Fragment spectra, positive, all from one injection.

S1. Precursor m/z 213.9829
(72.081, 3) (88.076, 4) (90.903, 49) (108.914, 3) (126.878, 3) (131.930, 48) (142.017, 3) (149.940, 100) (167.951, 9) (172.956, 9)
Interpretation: Reads as inorganic or metal-containing ion. (p = 0.80). Elutes at 525 s.

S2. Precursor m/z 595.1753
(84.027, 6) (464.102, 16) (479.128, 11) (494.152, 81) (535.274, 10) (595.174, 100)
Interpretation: Candidate ion formulas, none certain: C30H31N2O9S+ 0.12. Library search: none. Elutes at 539 s.

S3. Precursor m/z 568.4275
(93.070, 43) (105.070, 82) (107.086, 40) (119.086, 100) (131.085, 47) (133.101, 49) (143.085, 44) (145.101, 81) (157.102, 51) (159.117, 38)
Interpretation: By mass alone: 157.102 C12H13+, 145.101 C11H13+, 143.085 C11H11+, 133.101 C10H13+, 131.085 C10H11+, 119.086 C9H11+, 105.070 C8H9+, 93.070 C7H9+. Candidate ion formulas, none certain: C38H54N3O+ 0.36. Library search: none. Elutes at 542 s.

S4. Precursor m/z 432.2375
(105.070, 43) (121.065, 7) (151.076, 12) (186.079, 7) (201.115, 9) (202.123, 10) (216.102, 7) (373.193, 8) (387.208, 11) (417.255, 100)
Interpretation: Ion formula probably C24H34NO6+. A better scan would help confirm this. Some main peaks are unassigned, so the spectrum may be mixed. Elutes at 539 s.

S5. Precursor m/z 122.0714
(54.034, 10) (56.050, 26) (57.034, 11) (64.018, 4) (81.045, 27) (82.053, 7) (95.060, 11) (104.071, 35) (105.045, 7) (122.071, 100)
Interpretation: Precursor loses NH3 to 105.045, HCN to 95.060. By mass alone: 105.045 C6H5N2+, 95.060 C5H7N2+, 81.045 C4H5N2+, 64.018 C4H2N+, 57.034 C3H5O+, 54.034 C3H4N+. Formula: undetermined. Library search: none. Elutes at 553 s.

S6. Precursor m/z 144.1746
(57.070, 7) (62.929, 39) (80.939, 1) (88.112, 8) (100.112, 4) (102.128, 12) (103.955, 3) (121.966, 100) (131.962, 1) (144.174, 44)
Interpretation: Precursor loses C3H6 to 102.128. Ion formula probably C9H22N+. Some main peaks are unassigned, so the spectrum may be mixed. Elutes at 533 s.

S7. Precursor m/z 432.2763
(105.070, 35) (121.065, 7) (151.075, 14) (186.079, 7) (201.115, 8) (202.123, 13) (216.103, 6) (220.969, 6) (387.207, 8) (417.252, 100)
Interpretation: By mass alone: 121.065 C8H9O+, 105.070 C8H9+. Formula: undetermined. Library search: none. Elutes at 538 s.

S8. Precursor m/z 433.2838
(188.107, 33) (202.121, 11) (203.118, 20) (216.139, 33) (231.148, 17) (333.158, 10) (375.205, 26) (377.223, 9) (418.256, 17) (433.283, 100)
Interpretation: [M+H]+ of C28H36N2O2, probably CCOc1ccc2c(c1)C(C)=CC(C)(C)N2c1cc(OCC)cc2c1NC(C)(C)C=C2C. Class: Quinolines and derivatives. (p = 0.78). Elutes at 537 s.
Ranked candidates for C28H36N2O2 [M+H]+: 0.78 CCOc1ccc2c(c1)C(C)=CC(C)(C)N2c1cc(OCC)cc2c1NC(C)(C)C=C2C; 0.22 other

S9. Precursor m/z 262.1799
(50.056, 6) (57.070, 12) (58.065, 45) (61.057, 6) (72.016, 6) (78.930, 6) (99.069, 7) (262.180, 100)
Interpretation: Ion formula probably C16H24NO2+. (p = 0.71). Elutes at 562 s.
Ranked candidates for C16H25NO3 [M+H-H2O]+: 0.26 Axomadol, COc1cccc(C2(O)CC(O)CCC2CN(C)C)c1; 0.74 other

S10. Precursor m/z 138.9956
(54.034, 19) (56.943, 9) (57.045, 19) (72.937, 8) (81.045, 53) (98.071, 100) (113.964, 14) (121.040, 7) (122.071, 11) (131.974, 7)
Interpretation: Reads as inorganic or metal-containing ion. A better scan would help confirm this. (p = 0.78). Elutes at 544 s.

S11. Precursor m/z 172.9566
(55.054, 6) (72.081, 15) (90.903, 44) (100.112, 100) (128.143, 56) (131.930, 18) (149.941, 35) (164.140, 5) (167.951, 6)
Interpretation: Formula: undetermined. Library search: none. Elutes at 544 s.

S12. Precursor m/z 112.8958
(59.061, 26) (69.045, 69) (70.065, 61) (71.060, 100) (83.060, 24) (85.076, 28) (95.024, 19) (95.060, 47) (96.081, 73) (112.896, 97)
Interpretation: Formula: undetermined. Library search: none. Elutes at 558 s.

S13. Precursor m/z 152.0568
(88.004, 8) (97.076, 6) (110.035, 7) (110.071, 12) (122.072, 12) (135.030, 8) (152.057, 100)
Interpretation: Precursor loses NH3 to 135.030. Composition C5H6N5O+; not identified further. Elutes at 574 s.

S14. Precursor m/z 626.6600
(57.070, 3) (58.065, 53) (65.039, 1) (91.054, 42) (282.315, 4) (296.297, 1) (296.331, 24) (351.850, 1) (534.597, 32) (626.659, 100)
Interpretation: [M]+ of C44H84N; a weak lead is benzyl-methyl-dioctadecylazanium, CCCCCCCCCCCCCCCCCC[N+](C)(CCCCCCCCCCCCCCCCCC)Cc1ccccc1 or something close to it. (p = 0.67). Elutes at 528 s.
Ranked candidates for C44H84N [M]+: 0.67 benzyl-methyl-dioctadecylazanium, CCCCCCCCCCCCCCCCCC[N+](C)(CCCCCCCCCCCCCCCCCC)Cc1ccccc1; 0.33 other

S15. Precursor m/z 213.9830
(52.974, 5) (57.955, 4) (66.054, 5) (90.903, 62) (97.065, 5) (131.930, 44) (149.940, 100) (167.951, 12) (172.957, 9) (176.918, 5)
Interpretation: Reads as inorganic or metal-containing ion. (p = 0.80). Elutes at 555 s.

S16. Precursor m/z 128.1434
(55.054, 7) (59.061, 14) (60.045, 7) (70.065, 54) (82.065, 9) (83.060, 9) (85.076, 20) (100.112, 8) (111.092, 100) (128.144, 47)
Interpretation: Ion C8H18N+, likely [M+H]+ of C8H17N; structure open. Some main peaks are unassigned, so the spectrum may be mixed. Elutes at 593 s.

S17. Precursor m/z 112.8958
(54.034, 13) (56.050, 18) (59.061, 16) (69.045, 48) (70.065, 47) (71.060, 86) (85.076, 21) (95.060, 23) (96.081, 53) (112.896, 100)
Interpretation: Formula: undetermined. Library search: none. Elutes at 592 s.

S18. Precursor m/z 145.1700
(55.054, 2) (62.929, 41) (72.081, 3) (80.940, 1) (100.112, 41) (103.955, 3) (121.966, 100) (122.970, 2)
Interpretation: Precursor loses C2H7N to 100.112. Ion C8H21N2+, likely [M+H]+ of C8H20N2; structure open. Some main peaks are unassigned, so the spectrum may be mixed. Elutes at 546 s.

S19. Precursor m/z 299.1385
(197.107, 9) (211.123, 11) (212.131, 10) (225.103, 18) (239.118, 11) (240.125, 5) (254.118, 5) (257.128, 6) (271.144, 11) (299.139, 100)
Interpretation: Precursor loses CO to 271.144, C2H2O to 257.128, CH3NO to 254.118, C2H4O2 to 239.118. Ion C17H19N2O3+, likely [M+H]+ of C17H18N2O3; structure open. (p = 0.74). Elutes at 542 s.

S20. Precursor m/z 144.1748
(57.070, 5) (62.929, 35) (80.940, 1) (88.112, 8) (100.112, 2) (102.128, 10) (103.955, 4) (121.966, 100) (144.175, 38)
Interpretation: Ion formula probably C9H22N+. Some main peaks are unassigned, so the spectrum may be mixed. Elutes at 577 s.

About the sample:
Organism or sample type: Mus musculus
MS platform: Q Exactive
Method: Q Exactive
Strain: C57BL/6J
Material: feces
Title: Hyperglycemic Gut Antibiotic Resilience
Keywords: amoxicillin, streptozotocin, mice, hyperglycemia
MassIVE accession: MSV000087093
